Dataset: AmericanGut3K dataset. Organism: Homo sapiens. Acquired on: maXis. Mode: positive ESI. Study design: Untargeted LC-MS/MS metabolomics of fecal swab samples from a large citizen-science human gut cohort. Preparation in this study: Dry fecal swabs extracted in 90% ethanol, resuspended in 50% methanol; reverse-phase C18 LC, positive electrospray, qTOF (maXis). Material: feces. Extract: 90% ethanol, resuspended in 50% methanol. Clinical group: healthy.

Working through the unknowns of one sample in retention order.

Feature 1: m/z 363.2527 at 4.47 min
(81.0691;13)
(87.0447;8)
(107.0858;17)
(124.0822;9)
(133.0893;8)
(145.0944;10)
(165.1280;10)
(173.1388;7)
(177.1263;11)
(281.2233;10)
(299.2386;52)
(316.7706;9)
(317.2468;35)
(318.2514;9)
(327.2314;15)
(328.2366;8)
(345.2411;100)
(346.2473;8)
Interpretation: Likely formula C22H34O4 ([M+H]+, ion C22H35O4+). Confidence 0.72.
Fragment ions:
345.2411 C22H33O3+ (loss of H2O)
327.2314 C22H31O2+ (loss of 2 H2O)
317.2468 C21H33O2+ (loss of CH2O2)
177.1263 C12H17O+ (loss of C10H18O3)
165.1280 C11H17O+ (loss of C11H18O3)
107.0858 C8H11+
87.0447 C4H7O2+
81.0691 C6H9+
Chance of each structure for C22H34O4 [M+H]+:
CC1CCC2C3CCC(C(C)C(=O)O)C3(C)CC(=O)C23CCCC(C1)O3 (0.07)
CC(=O)CC1(O)CC23CCC4C(C)(C(=O)O)CCCC4(C)C2CCC1C3 (0.04)
CC(C(=O)O)C1CCC2C3CCC4CC(O)CCC4(C)C3C(=O)CC12C (0.04)
something else (0.85)

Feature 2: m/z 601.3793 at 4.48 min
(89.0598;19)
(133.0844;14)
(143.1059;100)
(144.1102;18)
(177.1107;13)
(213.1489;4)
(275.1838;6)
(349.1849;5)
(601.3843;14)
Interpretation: Ion formula probably C28H57O13+. A better scan would help confirm this. Confidence 0.85.
Fragment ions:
601.3843 C28H57O13+ (precursor)
275.1838 C14H27O5+
213.1489 C12H21O3+
143.1059 C8H15O2+
89.0598 C4H9O2+

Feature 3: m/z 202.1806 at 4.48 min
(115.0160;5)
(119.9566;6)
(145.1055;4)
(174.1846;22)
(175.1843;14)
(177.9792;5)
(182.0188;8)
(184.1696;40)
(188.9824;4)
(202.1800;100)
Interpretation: Likely formula C11H23NO2 ([M+H]+, ion C11H24NO2+). A better scan would help confirm this. Confidence 0.90.
Fragment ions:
202.1800 C11H24NO2+ (precursor)
184.1696 C11H22NO+ (loss of H2O)
174.1846 C10H24NO+ (loss of CO)

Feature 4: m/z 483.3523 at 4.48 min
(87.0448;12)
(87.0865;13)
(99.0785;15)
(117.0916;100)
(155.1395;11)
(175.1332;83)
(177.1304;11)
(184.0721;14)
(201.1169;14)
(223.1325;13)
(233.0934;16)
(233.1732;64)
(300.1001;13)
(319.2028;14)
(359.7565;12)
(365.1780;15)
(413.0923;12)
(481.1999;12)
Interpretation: [M+H]+ of C24H50O9, probably PPG (8), CC(O)COC(C)COC(C)COC(C)COC(C)COC(C)COC(C)COC(C)CO. Likely class: Organooxygen compounds. Confidence 0.83.
Fragment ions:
233.1732 C12H25O4+
223.1325 C13H19O3+
184.0721 C9H12O4+•
175.1332 C9H19O3+
117.0916 C6H13O2+
87.0448 C4H7O2+
Chance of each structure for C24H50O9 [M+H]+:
PPG (8), CC(O)COC(C)COC(C)COC(C)COC(C)COC(C)COC(C)COC(C)CO (0.83)
CC(O)COC(C)COC(C)COC(C)COCC(C)OCC(C)OCC(C)OCC(C)O (0.05)
something else (0.12)

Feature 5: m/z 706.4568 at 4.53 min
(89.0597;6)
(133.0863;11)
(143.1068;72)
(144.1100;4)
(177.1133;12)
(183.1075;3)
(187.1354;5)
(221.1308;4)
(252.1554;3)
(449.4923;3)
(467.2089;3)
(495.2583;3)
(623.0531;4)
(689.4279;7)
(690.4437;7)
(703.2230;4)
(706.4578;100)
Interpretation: Ion formula probably C32H68NO15+. Confidence 0.69.
Fragment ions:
706.4578 C32H68NO15+ (precursor)
689.4279 C32H65O15+ (loss of NH3)
221.1308 C17H17+
143.1068 C8H15O2+
89.0597 C4H9O2+

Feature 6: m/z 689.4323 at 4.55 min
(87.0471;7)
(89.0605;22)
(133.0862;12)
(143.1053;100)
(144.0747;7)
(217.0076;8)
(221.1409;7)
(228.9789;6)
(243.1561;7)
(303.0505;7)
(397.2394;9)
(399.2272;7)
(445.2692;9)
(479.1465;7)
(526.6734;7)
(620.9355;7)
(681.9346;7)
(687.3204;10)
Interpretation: Ion formula probably C32H65O15+. This ion alone may not settle the call.

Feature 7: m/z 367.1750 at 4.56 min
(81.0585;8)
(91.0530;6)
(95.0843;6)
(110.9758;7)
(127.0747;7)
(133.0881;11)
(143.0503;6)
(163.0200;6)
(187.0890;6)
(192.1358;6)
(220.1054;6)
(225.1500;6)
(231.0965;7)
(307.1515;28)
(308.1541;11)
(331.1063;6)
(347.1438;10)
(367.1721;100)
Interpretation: Ion formula probably C17H28NaO7+. A better scan would help confirm this.

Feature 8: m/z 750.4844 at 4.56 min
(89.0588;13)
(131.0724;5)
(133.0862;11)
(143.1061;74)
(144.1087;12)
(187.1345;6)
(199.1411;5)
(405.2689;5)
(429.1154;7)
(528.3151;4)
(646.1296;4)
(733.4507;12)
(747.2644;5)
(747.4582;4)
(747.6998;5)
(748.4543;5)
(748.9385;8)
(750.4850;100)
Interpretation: Likely formula C34H68O16 ([M+NH4]+, ion C34H72NO16+). A better scan would help confirm this. Confidence 0.75.
Fragment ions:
750.4850 C34H72NO16+ (precursor)
143.1061 C8H15O2+
89.0588 C4H9O2+
Chance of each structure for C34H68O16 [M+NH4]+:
CCCCCC(=O)OCCOCCOCCOCCOCCOCCOCCOCCOCCOCCOCCOCCOCCOCCO (in silico) (0.14)
something else (0.86)

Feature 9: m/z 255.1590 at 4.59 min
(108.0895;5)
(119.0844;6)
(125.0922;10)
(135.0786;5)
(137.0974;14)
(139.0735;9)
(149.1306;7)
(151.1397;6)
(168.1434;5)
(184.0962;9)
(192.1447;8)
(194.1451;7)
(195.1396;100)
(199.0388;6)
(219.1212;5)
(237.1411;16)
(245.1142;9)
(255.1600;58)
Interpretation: The ion is C14H23O4+. A better scan would help confirm this.

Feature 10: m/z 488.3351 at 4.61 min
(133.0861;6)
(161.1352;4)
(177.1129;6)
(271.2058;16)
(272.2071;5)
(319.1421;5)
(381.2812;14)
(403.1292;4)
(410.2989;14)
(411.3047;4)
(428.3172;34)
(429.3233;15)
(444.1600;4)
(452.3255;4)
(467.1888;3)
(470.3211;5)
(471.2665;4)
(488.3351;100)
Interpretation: The ion is C29H46NO5+. A better scan would help confirm this. Confidence 0.92.
Fragment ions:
488.3351 C29H46NO5+ (precursor)
428.3172 C27H42NO3+ (loss of C2H4O2)
319.1421 C17H21NO5+•
271.2058 C19H27O+

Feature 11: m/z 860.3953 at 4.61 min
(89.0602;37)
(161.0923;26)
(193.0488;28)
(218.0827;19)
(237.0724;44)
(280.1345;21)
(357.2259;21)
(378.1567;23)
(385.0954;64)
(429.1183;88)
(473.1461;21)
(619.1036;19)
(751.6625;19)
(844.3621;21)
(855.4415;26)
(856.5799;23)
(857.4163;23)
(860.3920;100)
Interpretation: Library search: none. No confident formula. By mass alone: 89.0602 C4H9O2+. Possible markers: 89.0602 (polyethylene glycol unit).

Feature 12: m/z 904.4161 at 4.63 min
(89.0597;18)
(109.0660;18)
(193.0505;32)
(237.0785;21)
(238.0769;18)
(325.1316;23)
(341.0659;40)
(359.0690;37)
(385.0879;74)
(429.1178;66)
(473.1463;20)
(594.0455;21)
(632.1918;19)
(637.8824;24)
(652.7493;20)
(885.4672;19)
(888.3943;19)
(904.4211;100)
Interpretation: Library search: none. No confident formula. By mass alone: 89.0597 C4H9O2+. Possible markers: 89.0597 (polyethylene glycol unit).

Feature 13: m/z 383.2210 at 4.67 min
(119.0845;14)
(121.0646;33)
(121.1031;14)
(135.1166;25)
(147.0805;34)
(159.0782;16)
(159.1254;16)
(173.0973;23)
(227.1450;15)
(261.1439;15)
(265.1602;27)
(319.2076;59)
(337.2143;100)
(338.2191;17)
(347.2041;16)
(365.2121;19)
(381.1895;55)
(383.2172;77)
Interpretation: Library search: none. No confident formula. Losses from the precursor: CH2O2 to 337.2143. By mass alone: 135.1166 C10H15+, 119.0845 C9H11+.

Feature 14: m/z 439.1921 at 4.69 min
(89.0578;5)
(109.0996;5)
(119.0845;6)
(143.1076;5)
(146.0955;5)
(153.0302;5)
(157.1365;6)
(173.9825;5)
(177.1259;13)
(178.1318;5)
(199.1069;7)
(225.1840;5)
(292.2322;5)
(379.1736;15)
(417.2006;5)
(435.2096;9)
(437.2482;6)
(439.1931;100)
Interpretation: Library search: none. No confident formula. By mass alone: 146.0955 C10H12N+, 119.0845 C9H11+.

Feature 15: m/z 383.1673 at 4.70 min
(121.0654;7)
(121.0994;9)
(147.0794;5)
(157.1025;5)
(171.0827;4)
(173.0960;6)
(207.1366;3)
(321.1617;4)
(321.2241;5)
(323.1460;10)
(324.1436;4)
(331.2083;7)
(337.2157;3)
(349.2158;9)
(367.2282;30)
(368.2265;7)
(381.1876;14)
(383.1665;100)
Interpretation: Ion formula probably C17H28NaO8+. A better scan would help confirm this.

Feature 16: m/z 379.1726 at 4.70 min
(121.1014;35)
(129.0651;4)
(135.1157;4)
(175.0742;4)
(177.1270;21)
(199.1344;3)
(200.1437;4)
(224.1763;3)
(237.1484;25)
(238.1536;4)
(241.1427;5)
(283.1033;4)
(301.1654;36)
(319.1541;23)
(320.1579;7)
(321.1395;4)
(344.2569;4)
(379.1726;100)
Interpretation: Ion formula probably C20H27O7+. A better scan would help confirm this. Confidence 0.87.
Fragment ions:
379.1726 C20H27O7+ (precursor)
319.1541 C18H23O5+ (loss of C2H4O2)
241.1427 C13H21O4+ (loss of C7H6O3)
237.1484 C14H21O3+ (loss of C6H6O4)
177.1270 C12H17O+
175.0742 C11H11O2+
135.1157 C10H15+
121.1014 C9H13+

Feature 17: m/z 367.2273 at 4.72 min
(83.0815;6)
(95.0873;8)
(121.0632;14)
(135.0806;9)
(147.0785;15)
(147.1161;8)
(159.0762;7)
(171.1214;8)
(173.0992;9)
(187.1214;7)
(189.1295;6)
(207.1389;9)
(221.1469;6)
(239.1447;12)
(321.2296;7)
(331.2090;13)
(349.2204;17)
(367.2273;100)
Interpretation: The ion is C24H31O3+. A better scan would help confirm this.

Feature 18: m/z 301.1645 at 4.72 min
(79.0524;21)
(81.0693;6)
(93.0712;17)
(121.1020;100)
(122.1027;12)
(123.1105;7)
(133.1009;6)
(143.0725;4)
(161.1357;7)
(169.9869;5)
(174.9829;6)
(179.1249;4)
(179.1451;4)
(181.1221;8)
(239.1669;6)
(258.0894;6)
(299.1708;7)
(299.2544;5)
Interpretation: Likely formula C15H24O6 ([M+H]+, ion C15H25O6+). A better scan would help confirm this. Confidence 0.75.
Fragment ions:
181.1221 C11H17O2+ (loss of C4H8O4)
121.1020 C9H13+ (loss of C6H12O6)
81.0693 C6H9+

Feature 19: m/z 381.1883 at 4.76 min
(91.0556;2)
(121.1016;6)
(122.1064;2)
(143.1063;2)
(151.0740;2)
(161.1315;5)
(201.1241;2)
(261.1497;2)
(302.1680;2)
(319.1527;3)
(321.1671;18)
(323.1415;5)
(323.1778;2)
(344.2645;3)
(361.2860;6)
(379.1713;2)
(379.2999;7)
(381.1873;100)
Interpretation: Ion formula probably C18H30NaO7+. Confidence 0.63.
Fragment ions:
381.1873 C18H30NaO7+ (precursor)
321.1671 C16H26NaO5+ (loss of C2H4O2)
201.1241 C12H18NaO+ (loss of C6H12O6)
161.1315 C12H17+
143.1063 C8H15O2+
121.1016 C9H13+

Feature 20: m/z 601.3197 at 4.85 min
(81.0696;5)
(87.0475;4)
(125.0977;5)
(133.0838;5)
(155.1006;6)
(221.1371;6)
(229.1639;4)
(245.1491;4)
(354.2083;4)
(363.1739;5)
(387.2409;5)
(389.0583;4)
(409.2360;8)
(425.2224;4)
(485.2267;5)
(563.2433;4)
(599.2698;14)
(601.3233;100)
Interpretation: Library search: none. No confident formula. By mass alone: 81.0696 C6H9+.

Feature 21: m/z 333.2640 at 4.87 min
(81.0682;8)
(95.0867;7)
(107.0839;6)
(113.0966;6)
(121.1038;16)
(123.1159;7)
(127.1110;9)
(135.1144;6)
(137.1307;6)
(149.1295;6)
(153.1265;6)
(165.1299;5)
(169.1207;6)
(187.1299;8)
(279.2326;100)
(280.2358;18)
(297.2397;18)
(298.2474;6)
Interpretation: Likely formula C18H36O5 ([M+H]+, ion C18H37O5+). A better scan would help confirm this. Confidence 0.73.
Fragment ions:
279.2326 C18H31O2+ (loss of 3 H2O)
153.1265 C10H17O+ (loss of C8H20O4)
127.1110 C8H15O+
123.1159 C9H15+
113.0966 C7H13O+

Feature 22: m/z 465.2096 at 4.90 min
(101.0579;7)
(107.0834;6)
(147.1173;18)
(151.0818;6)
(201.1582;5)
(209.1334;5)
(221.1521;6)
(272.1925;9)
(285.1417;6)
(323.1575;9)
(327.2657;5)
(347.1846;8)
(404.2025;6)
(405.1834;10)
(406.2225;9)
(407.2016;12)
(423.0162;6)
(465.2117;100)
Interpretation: Ion formula probably C22H34NaO9+.

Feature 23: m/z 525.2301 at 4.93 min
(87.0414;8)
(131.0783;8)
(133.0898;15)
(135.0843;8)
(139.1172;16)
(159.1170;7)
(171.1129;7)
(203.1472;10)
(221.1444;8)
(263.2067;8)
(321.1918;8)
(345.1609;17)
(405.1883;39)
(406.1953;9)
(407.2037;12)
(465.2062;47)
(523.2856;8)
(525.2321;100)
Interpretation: Ion formula probably C24H38NaO11+. A better scan would help confirm this.

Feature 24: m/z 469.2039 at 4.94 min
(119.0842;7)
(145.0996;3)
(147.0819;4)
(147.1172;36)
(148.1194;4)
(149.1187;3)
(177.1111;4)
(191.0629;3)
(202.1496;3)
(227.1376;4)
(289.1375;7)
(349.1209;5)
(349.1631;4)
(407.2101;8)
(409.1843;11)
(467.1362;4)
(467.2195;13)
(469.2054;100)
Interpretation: Ion formula probably C21H34NaO10+. A better scan would help confirm this. Confidence 0.84.
Fragment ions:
469.2054 C21H34NaO10+ (precursor)
147.1172 C11H15+

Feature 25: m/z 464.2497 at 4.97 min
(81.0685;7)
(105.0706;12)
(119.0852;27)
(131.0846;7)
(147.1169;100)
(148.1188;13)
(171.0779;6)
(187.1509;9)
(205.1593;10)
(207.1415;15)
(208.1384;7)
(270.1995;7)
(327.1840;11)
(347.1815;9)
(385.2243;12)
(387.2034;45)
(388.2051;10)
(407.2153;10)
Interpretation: Ion formula probably C21H38NO10+. A better scan would help confirm this. Confidence 0.80.
Fragment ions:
327.1840 C20H25NO3+•
205.1593 C14H21O+
147.1169 C11H15+
131.0846 C10H11+
119.0852 C9H11+
105.0706 C8H9+
